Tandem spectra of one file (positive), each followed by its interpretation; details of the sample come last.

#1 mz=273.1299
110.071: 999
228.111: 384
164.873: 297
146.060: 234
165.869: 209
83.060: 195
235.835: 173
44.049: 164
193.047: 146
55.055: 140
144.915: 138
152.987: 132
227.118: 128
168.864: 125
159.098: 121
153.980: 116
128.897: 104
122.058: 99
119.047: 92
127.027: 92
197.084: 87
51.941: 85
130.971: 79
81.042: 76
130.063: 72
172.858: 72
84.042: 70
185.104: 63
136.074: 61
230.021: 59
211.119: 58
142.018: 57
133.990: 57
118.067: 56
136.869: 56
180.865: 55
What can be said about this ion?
Fragments with one fitting formula: 55.055 C4H7+, 44.049 C2H6N+. Formula: undetermined. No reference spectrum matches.

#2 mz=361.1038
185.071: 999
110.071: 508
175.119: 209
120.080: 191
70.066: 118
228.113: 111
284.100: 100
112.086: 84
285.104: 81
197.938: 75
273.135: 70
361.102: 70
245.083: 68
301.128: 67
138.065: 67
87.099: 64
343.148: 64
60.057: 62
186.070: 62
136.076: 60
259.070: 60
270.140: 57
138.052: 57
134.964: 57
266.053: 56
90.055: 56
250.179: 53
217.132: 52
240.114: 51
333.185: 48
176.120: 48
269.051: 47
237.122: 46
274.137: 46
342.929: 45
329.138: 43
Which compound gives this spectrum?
Losses from the precursor: C6H8O6 to 185.071. Fragments with one fitting formula: 136.076 C8H10NO+, 90.055 C3H8NO2+, 70.066 C4H8N+. Formula: undetermined. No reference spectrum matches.

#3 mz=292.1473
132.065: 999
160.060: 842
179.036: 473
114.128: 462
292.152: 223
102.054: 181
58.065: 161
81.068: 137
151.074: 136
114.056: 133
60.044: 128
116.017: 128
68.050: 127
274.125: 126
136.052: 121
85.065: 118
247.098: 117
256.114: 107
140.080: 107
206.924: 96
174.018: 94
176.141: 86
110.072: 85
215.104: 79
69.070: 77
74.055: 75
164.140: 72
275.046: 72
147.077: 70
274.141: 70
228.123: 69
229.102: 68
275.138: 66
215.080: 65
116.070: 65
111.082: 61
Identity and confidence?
Fragments with one fitting formula: 114.128 C7H16N+, 111.082 C7H11O+, 102.054 C4H8NO2+, 69.070 C5H9+, 68.050 C4H6N+, 60.044 C2H6NO+, 58.065 C3H8N+. Formula: undetermined. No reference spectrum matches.

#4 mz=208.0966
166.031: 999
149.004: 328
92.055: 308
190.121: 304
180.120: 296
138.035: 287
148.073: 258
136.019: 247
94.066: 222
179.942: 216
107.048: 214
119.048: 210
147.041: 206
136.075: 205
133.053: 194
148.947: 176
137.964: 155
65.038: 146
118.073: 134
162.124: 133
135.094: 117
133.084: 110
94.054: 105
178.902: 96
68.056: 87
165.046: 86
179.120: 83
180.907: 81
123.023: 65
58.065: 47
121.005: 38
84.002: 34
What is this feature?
Ion C11H14NO3+, likely [M+H]+ of C11H13NO3; structure open. Much of the strong signal is not assigned to this ion.

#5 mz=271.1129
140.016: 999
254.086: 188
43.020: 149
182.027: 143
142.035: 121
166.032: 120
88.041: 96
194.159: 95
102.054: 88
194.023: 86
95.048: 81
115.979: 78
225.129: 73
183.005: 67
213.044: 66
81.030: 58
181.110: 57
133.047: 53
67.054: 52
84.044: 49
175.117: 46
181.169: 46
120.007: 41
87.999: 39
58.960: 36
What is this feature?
Losses from the precursor: NH3 to 254.086. Fragments with one fitting formula: 102.054 C4H8NO2+, 67.054 C5H7+. Formula candidates: C12H19N2O3S+, score 0.37. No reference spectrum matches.

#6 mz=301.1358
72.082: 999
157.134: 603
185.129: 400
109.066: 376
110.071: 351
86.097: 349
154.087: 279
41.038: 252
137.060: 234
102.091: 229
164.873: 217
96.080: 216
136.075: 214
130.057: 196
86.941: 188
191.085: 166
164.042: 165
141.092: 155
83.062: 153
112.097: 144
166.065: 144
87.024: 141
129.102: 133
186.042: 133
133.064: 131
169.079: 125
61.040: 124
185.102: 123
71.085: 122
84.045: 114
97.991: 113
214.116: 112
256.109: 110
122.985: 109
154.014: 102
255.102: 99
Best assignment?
Fragments with one fitting formula: 157.134 C8H17N2O+, 109.066 C7H9O+, 96.080 C6H10N+, 86.097 C5H12N+, 84.045 C4H6NO+, 72.082 C4H10N+, 71.085 C5H11+, 41.038 C3H5+. Commonly read as 86.097 (leucine or isoleucine immonium), though other structures fit. Formula: undetermined. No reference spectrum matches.

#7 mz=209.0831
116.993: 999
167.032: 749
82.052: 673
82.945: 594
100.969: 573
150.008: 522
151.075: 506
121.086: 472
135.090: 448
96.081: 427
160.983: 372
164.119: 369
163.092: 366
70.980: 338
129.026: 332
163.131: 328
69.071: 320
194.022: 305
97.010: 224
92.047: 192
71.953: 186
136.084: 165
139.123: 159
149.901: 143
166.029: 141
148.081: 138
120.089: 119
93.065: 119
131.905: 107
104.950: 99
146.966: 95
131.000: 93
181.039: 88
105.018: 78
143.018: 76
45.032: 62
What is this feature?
Fragments with one fitting formula: 121.086 C5H13O3+, 105.018 C3H5O4+, 96.081 C6H10N+, 69.071 C5H9+, 45.032 C2H5O+. Formula: undetermined. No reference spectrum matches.

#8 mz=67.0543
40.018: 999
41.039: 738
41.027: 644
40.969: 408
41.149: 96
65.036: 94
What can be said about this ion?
Ion formula C5H7+; adduct and structure open. Possibly formed in the source.

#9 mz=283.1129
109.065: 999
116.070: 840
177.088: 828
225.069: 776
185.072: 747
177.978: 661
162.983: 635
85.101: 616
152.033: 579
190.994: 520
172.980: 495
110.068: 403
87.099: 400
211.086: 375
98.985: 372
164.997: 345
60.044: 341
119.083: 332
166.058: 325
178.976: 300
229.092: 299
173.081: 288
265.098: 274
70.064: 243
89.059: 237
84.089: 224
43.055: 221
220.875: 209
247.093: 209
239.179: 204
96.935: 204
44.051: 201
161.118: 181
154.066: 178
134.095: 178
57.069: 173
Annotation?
Fragments with one fitting formula: 116.070 C5H10NO2+, 89.059 C4H9O2+, 85.101 C6H13+, 60.044 C2H6NO+, 57.069 C4H9+, 43.055 C3H7+. Commonly read as 89.059 (polyethylene glycol unit), though other structures fit. Formula: undetermined. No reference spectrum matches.

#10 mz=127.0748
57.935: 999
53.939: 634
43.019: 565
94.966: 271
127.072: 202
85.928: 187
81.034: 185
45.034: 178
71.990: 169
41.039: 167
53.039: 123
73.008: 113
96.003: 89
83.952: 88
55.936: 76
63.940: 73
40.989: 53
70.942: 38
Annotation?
Tentative composition C7H11O2+. Much of the strong signal is not assigned to this ion.

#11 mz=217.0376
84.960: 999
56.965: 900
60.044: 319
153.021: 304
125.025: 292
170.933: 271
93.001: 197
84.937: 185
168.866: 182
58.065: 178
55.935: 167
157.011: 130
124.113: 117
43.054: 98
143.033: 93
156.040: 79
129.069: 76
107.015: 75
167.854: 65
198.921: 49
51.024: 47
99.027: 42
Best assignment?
Losses from the precursor: CH2O2 + H2O to 153.021. Fragments with one fitting formula: 60.044 C2H6NO+, 58.065 C3H8N+, 43.054 C3H7+. Formula: undetermined. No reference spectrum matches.

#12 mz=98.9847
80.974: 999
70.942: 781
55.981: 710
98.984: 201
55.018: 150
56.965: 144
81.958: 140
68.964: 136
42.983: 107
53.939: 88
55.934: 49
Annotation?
Likely inorganic or metal-containing ion.

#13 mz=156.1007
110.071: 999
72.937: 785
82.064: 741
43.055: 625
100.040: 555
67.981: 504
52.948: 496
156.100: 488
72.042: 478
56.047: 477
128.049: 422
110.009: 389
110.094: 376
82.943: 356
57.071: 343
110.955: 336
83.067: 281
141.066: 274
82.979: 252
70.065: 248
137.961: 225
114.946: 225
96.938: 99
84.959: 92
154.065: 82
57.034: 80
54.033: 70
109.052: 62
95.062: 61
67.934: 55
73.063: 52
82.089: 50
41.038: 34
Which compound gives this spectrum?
Losses from the precursor: CH2O2 to 110.094. Fragments with one fitting formula: 100.040 C4H6NO2+, 70.065 C4H8N+, 57.071 C4H9+, 57.034 C3H5O+, 54.033 C3H4N+, 43.055 C3H7+. Commonly read as 70.065 (proline immonium), though other structures fit. Formula: undetermined. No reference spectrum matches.

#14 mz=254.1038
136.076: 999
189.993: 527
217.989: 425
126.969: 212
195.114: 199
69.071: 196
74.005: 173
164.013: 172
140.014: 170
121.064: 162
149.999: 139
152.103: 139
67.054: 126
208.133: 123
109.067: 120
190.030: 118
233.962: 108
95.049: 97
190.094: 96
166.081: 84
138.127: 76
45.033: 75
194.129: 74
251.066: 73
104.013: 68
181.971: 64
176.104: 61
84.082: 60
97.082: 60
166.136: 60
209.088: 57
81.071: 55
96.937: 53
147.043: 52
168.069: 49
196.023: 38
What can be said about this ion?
Fragments with one fitting formula: 138.127 C9H16N+, 69.071 C5H9+, 67.054 C5H7+, 45.033 C2H5O+. Formula: undetermined. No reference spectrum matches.

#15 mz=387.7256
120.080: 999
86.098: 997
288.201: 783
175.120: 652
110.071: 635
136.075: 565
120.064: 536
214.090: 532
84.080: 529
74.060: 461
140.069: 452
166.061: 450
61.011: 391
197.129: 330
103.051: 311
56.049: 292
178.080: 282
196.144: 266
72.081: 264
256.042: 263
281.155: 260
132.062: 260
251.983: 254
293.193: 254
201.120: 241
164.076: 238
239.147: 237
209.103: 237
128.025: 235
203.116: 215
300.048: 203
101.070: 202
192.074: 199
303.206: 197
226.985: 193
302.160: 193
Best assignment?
Fragments with one fitting formula: 120.080 C8H10N+, 84.080 C5H10N+, 74.060 C3H8NO+, 72.081 C4H10N+, 56.049 C3H6N+. Commonly read as 120.080 (phenylalanine immonium), 84.080 (lysine or pipecolate immonium), though other structures fit. Formula: undetermined. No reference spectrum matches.

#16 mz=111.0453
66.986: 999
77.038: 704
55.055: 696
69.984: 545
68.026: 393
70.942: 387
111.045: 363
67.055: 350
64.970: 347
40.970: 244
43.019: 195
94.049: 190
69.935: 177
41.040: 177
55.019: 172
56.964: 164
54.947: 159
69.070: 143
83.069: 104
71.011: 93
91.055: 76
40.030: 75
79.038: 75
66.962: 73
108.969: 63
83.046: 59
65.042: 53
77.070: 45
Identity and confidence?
Losses from the precursor: CO2 to 67.055. Fragments with one fitting formula: 77.038 C6H5+, 67.055 C5H7+, 55.055 C4H7+, 55.019 C3H3O+, 41.040 C3H5+. Formula: undetermined. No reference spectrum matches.

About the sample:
Organism or sample type: Homo sapiens
MS platform: 6545 Q-TOF LC/MS
Study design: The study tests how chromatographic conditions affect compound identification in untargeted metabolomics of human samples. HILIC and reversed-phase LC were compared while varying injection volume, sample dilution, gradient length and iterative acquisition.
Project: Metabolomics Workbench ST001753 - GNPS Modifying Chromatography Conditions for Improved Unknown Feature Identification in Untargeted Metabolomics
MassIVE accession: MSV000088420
